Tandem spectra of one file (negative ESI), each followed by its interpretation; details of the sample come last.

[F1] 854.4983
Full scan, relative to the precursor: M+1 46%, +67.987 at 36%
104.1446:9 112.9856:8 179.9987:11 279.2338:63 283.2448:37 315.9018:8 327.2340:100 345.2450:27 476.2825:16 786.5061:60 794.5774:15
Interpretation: Tentatively the lipid PE 40:8 (C45H74NO8P, [M-H+HCOONa]-). Another ion of the same compound would help confirm this. RT 517 s. CE 25.

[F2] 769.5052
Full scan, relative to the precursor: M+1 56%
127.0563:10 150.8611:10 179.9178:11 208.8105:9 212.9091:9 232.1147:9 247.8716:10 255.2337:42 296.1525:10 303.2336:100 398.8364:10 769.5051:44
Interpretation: Tentative composition C42H74O10P-. RT 512 s. CE 25.

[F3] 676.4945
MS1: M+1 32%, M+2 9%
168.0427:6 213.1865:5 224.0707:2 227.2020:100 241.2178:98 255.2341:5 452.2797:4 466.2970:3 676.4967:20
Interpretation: Likely formula C36H72NO8P ([M-H]-, ion C36H71NO8P-). RT 514 s. CE 25.
Candidates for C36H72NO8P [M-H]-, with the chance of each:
0.13 CCCCCCCCCCCCCCC(=O)OC(COC(=O)CCCCCCCCCCCCC)COP(=O)(O)OCCN(C)C
0.12 CCCCCCCCCCCCCCC(=O)OCC(COP(=O)(O)OCCN(C)C)OC(=O)CCCCCCCCCCCCC
0.75 something else

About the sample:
Organism or sample type: Homo sapiens
Mass spectrometer: ABI Sciex 6600 TripleTOF
Genotype: wild type
Material: Cultured cells
Strain: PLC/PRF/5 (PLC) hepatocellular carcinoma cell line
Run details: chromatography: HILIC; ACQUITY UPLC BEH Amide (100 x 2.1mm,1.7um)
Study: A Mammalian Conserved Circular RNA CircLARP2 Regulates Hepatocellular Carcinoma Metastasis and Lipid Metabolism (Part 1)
